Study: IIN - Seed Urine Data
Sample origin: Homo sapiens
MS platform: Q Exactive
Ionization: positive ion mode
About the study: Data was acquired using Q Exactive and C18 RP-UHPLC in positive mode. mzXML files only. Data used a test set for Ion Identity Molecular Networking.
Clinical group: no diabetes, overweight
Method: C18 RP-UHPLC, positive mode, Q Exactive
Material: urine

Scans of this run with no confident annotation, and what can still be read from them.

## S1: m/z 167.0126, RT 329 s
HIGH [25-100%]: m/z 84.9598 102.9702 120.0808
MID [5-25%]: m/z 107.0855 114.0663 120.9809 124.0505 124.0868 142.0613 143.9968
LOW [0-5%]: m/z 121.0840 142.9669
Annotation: Reads as inorganic or metal-containing ion. A better scan would help confirm this. (p = 0.78)

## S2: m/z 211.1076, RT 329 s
HIGH [25-100%]: m/z 211.1077 [precursor]
MID [5-25%]: m/z 70.0654 [C4H8N+] 86.0601 [C4H8NO+] 98.0600 [C5H8NO+] 114.0549 [C5H8NO2+ (loss of C5H7NO)]
LOW [0-5%]: m/z 111.0438 [C6H7O2+] 150.9358 164.0822 168.9461 194.0925
Annotation: [M+H]+ of C10H14N2O3; a weak lead is Cyclic-Pro-hyp, O=C1C2CC(O)CN2C(=O)C2CCCN12 or something close to it. (p = 0.61).
Candidates for C10H14N2O3 [M+H]+, with the chance of each: Cyclic-Pro-hyp, O=C1C2CC(O)CN2C(=O)C2CCCN12 (61%) | none of these (39%)

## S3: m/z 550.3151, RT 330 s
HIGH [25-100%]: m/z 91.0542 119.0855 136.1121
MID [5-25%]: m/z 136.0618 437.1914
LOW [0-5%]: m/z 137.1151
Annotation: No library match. No formula scored well. Low-mass fragments fit 136.1121 C9H14N+, 136.0618 C5H6N5+, 119.0855 C9H11+, 91.0542 C7H7+. Possible markers: 91.0542 (benzyl or tropylium).

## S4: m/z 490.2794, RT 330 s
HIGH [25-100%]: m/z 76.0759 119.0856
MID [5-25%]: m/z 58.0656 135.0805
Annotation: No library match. Tentative formulas, best first: C27H40NO7+ (score 0.79, explains 75%). Under C27H40NO7+: fragment formulas: 135.0805 C9H11O+, 119.0856 C9H11+.

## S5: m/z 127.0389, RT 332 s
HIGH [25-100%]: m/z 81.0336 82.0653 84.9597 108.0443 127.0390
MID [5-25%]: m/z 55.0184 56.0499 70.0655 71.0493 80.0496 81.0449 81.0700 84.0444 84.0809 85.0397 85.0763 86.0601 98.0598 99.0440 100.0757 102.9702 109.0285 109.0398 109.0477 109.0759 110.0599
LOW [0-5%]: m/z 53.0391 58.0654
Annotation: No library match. No formula scored well. Neutral losses: H2O to 109.0285, CO to 99.0440, CH2O2 to 81.0336. Low-mass fragments fit 109.0285 C6H5O2+, 99.0440 C5H7O2+, 85.0397 C3H5N2O+, 81.0449 C4H5N2+, 81.0336 C5H5O+, 71.0493 C4H7O+, 55.0184 C3H3O+.

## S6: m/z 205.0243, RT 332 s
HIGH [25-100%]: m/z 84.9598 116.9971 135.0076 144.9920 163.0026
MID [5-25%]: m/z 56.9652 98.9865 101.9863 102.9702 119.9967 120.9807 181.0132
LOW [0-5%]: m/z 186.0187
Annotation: Reads as calcium adduct ion (CaC3H9N4O4+). (p = 0.82)

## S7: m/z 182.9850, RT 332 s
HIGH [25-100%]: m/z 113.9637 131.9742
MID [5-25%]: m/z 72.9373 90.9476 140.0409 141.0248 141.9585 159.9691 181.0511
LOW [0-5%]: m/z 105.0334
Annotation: Reads as inorganic or metal-containing ion. (p = 0.80)

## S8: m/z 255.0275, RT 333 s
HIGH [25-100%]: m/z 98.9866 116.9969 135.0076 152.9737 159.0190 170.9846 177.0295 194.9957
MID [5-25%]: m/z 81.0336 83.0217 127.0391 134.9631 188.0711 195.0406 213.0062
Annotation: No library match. Tentative formulas, best first: C9H8ClN4O3+ (score 0.18, explains 75%). Low-mass fragments fit 127.0391 C6H7O3+, 81.0336 C5H5O+.

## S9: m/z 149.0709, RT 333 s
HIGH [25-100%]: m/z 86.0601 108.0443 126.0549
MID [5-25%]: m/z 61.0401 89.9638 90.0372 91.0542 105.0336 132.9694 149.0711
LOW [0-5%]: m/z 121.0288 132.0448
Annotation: Tentative composition C8H9N2O+.

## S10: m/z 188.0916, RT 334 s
HIGH [25-100%]: m/z 114.0549 [C5H8NO2+ (loss of C3H6O2)] 128.0705 [C6H10NO2+ (loss of C2H4O2)] 146.0815 [C6H12NO3+ (loss of C2H2O)] 147.0253 188.0918 [precursor]
MID [5-25%]: m/z 72.0446 [C3H6NO+] 81.0337 [C5H5O+] 84.0444 [C4H6NO+] 84.9597 86.0601 [C4H8NO+] 88.0215 96.0442 [C5H6NO+ (loss of C3H8O3)] 100.0756 [C5H10NO+ (loss of C3H4O3)] 114.0913 [C6H12NO+ (loss of C2H2O3)] 116.9969 119.0298 119.9753 128.1066 129.0545 [C6H9O3+ (loss of C2H5NO)] 135.0076 142.0862 [C7H12NO2+ (loss of CH2O2)] 142.1226 145.1336 146.0602 160.0975 [C7H14NO3+ (loss of CO)] 165.0356 170.0814 [C8H12NO3+ (loss of H2O)] 170.1173
Annotation: Likely formula C8H13NO4 ([M+H]+, ion C8H14NO4+). (p = 0.79)

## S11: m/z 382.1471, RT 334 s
HIGH [25-100%]: m/z 213.0370 [C7H10NaO6+] 335.1461
MID [5-25%]: m/z 123.1167 [C9H15+] 382.1468 [precursor]
LOW [0-5%]: m/z 103.0757 [C5H11O2+]
Annotation: Tentative composition C16H25NNaO8+. (p = 0.64)

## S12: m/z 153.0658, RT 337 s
HIGH [25-100%]: m/z 153.0659 [precursor]
MID [5-25%]: m/z 77.0130 [C4HN2+ (loss of C3H8O2)]
LOW [0-5%]: m/z 56.9652 61.0401 68.0077 70.9420 71.0494 [C4H7O+ (loss of C3H2N2O)] 86.0181 88.0042 89.0020 89.0230 92.0492 [C6H6N+ (loss of CH3NO2)] 97.0095 98.0070 100.0148 100.0286 101.0111 108.0444 [C6H6NO+ (loss of CH3NO)] 109.0341 110.0600 [C6H8NO+ (loss of HNCO)] 111.9683 115.9642 122.0237 [C6H4NO2+ (loss of CH5N)] 126.0549 [C6H8NO2+ (loss of HCN)] 135.0553 [C7H7N2O+ (loss of H2O)] 136.0394 [C7H6NO2+ (loss of NH3)]
Annotation: [M+H]+ of C7H8N2O2, probably N1-Methyl-2-pyridone-5-carboxamide, Cn1cc(C(N)=O)ccc1=O. (p = 0.85).
Candidates for C7H8N2O2 [M+H]+, with the chance of each: N1-Methyl-2-pyridone-5-carboxamide, Cn1cc(C(N)=O)ccc1=O (85%) | none of these (15%)

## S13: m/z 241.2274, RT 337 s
HIGH [25-100%]: m/z 198.2214 [C13H28N+ (loss of HNCO)]
MID [5-25%]: m/z 55.0548 [C4H7+] 69.0701 [C5H9+] 83.0856 [C6H11+] 97.1015 [C7H13+] 114.0664 116.9972 130.9742 135.0078 158.9691 159.0194 176.9796 177.0291 177.9791 199.2247 224.1034
LOW [0-5%]: m/z 57.0704 [C4H9+] 95.0853 [C7H11+] 115.9777
Annotation: Tentative composition C14H29N2O+. (p = 0.61).
Candidates for C14H28N2O [M+H]+, with the chance of each: azacyclotetradecane-1-carboxamide, NC(=O)N1CCCCCCCCCCCCC1 (15%) | 3-(3-methylnonan-3-yl)azetidine-1-carboxamide, CCCCCCC(C)(CC)C1CN(C(N)=O)C1 (3%) | none of these (82%)

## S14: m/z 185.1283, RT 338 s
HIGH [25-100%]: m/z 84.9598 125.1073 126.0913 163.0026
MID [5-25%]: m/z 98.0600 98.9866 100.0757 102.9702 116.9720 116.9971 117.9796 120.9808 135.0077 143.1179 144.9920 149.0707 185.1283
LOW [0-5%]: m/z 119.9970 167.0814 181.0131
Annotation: Likely formula C9H16N2O2 ([M+H]+, ion C9H17N2O2+). Some main peaks are unassigned, so the spectrum may be mixed.

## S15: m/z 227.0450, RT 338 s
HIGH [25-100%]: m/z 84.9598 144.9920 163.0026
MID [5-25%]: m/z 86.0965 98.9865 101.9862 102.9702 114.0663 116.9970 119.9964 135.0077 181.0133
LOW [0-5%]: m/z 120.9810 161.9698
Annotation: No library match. No formula scored well.

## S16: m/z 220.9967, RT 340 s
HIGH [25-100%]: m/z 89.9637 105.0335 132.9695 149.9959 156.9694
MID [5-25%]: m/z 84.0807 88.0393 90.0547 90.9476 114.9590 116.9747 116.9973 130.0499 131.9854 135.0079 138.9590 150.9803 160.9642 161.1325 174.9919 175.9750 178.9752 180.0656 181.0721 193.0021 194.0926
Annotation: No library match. No formula scored well. Neutral losses: CO to 193.0021, CH3NO to 175.9750, CH2O2 to 174.9919. Low-mass fragments fit 88.0393 C3H6NO2+.

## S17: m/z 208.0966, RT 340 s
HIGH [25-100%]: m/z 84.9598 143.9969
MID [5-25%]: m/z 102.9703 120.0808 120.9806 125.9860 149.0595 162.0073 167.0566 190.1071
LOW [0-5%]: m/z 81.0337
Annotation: Reads as calcium adduct ion (CaC5H18N3O3+). (p = 0.60)

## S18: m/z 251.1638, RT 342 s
HIGH [25-100%]: m/z 209.1537 [C13H21O2+ (loss of C2H2O)] 211.1075 251.1641 [precursor]
MID [5-25%]: m/z 80.9480 135.0803 [C9H11O+] 150.9355 168.9463 179.1433 [C12H19O+ (loss of C3H4O2)] 191.1428 [C13H19O+ (loss of C2H4O2)] 209.1199 210.9678 219.1381 [C14H19O2+ (loss of CH4O)]
LOW [0-5%]: m/z 167.9497 193.1222 [C12H17O2+ (loss of C3H6O)]
Annotation: Likely formula C15H22O3 ([M+H]+, ion C15H23O3+). (p = 0.75)

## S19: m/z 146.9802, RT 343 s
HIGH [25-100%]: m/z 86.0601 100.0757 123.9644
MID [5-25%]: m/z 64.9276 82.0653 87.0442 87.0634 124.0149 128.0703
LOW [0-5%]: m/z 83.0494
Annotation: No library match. No formula scored well.
